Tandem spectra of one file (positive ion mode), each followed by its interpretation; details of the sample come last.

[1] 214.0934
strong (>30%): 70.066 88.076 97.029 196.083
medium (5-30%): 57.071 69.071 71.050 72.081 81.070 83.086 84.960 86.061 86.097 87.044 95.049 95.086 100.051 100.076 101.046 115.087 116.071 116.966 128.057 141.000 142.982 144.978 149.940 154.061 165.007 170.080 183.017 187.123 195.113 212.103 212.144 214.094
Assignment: Small ions: 115.087 C5H11N2O+, 100.051 C3H6N3O+. RT = 3.7 min

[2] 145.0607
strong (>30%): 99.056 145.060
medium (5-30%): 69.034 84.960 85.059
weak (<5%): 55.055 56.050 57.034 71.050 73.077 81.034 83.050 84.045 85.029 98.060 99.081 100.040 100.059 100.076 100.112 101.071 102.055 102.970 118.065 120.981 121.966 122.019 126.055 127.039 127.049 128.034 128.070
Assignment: Small ions: 99.056 C4H7N2O+, 69.034 C4H5O+. RT = 3.7 min

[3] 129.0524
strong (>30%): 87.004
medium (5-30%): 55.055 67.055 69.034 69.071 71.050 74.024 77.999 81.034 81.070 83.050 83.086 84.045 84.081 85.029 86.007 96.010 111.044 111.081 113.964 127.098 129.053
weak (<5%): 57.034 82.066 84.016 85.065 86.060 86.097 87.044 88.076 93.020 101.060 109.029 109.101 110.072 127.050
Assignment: Small ions: 85.029 C4H5O2+, 84.045 C4H6NO+, 74.024 C2H4NO2+. Often a marker: 84.045 (glutamate or glutamine fragment); isomers are possible. RT = 3.7 min

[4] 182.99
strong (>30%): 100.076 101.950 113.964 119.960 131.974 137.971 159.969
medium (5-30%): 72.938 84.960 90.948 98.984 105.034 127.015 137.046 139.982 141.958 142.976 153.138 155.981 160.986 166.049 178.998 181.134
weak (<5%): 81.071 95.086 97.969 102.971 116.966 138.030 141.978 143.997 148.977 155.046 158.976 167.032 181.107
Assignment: Likely inorganic or metal-containing ion. Estimated probability 0.80. RT = 3.8 min

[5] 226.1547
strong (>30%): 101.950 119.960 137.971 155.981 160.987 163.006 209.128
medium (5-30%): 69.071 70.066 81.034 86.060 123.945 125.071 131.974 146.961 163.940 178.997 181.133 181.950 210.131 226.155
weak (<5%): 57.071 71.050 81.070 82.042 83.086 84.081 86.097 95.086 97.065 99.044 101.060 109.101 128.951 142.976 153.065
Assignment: Small ions: 125.071 C6H9N2O+, 86.060 C4H8NO+, 81.034 C5H5O+, 70.066 C4H8N+, 69.071 C5H9+. RT = 3.8 min

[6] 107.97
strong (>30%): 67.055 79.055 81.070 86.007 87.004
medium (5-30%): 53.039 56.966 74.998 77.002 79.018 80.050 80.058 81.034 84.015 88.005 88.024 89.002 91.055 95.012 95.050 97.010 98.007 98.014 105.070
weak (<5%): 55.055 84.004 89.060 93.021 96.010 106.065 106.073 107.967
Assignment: No annotation. RT = 3.8 min

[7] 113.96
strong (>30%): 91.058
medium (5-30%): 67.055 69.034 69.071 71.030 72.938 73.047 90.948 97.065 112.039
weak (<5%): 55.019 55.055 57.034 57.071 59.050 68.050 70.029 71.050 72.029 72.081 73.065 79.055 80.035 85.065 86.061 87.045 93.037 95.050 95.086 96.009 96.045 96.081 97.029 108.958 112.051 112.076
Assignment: No annotation. RT = 3.8 min

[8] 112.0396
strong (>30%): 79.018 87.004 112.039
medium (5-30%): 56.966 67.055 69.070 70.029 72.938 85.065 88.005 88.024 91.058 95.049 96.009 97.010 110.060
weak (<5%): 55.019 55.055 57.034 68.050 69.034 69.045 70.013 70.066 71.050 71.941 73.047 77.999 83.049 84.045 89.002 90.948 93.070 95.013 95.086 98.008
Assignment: Small ions: 95.013 C5H3O2+, 79.018 C5H3O+, 70.029 C3H4NO+, 69.034 C4H5O+, 68.050 C4H6N+. RT = 3.8 min

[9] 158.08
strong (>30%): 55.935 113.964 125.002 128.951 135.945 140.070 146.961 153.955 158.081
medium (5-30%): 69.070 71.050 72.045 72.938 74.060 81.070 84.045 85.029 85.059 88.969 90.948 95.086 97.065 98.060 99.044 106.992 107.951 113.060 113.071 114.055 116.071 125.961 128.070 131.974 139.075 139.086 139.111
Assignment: Small ions: 116.071 C5H10NO2+, 114.055 C5H8NO2+, 113.071 C5H9N2O+, 113.060 C6H9O2+, 99.044 C5H7O2+, 98.060 C5H8NO+, 97.065 C6H9O+, 95.086 C7H11+, 85.029 C4H5O2+, 84.045 C4H6NO+, 81.070 C6H9+, 74.060 C3H8NO+, 72.045 C3H6NO+, 71.050 C4H7O+, 69.070 C5H9+. RT = 3.8 min

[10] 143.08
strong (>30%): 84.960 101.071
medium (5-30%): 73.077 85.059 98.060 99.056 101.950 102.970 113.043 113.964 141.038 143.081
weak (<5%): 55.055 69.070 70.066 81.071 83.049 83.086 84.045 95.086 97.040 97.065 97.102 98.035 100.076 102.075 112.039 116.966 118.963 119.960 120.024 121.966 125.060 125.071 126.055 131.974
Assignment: Small ions: 101.071 C4H9N2O+, 99.056 C4H7N2O+, 98.060 C5H8NO+, 73.077 C3H9N2+. RT = 3.9 min

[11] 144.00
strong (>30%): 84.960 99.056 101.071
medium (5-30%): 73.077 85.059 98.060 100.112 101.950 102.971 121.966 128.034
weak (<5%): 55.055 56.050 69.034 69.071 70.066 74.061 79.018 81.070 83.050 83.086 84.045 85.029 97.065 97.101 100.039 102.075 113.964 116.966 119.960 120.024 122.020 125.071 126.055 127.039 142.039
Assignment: Unassigned. RT = 3.9 min

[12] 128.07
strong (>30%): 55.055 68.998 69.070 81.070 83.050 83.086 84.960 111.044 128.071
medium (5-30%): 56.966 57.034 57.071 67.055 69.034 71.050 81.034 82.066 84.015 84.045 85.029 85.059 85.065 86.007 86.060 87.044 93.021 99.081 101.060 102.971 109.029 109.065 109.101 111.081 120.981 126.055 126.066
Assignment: Small ions: 126.055 C6H8NO2+, 111.044 C6H7O2+, 101.060 C5H9O2+, 87.044 C4H7O2+, 86.060 C4H8NO+, 85.065 C5H9O+, 85.029 C4H5O2+, 84.045 C4H6NO+, 83.050 C5H7O+, 82.066 C5H8N+, 81.070 C6H9+, 81.034 C5H5O+, 71.050 C4H7O+, 69.070 C5H9+, 69.034 C4H5O+, 67.055 C5H7+. Often a marker: 84.045 (glutamate or glutamine fragment); isomers are possible. RT = 3.9 min

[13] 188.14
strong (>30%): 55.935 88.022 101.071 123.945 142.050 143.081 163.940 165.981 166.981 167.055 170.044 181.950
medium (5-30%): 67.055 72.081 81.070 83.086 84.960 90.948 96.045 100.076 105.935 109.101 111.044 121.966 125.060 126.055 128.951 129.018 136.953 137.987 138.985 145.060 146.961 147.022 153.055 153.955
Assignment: Small ions: 109.101 C8H13+, 101.071 C4H9N2O+, 100.076 C5H10NO+, 83.086 C6H11+, 81.070 C6H9+, 72.081 C4H10N+, 67.055 C5H7+. RT = 3.9 min

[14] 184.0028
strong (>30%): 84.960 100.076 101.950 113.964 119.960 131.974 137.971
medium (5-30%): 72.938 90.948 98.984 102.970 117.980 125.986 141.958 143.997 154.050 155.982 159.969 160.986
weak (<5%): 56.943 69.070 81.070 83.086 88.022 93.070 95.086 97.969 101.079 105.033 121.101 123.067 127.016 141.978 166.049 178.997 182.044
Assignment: Likely inorganic or metal-containing ion. Estimated probability 0.80. RT = 3.9 min

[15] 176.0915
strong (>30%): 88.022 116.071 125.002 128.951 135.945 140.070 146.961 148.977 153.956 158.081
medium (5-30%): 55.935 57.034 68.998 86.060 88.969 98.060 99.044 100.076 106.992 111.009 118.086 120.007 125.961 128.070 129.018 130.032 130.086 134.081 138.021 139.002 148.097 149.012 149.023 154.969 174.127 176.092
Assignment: Small ions: 128.070 C6H10NO2+, 118.086 C5H12NO2+, 116.071 C5H10NO2+, 100.076 C5H10NO+, 99.044 C5H7O2+, 98.060 C5H8NO+, 86.060 C4H8NO+. RT = 3.9 min

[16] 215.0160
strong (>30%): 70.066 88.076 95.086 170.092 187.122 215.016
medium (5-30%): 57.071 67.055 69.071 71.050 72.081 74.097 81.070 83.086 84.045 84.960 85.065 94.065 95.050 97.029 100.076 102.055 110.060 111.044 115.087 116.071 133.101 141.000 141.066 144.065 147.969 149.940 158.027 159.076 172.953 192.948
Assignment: No annotation. RT = 3.9 min

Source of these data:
Organism or sample type: Nostoc punctiforme
Instrument: Q Exactive
Preparation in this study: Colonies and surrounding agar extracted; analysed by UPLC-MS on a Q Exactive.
Extract: colony and surrounding agar
Strain: ATCC 29133 (PCC 73102)
Medium: BG11 agar (with nitrogen)
Genotype: pks2 knockout
Data set: Nostoc punctiforme ATCC 29133
MassIVE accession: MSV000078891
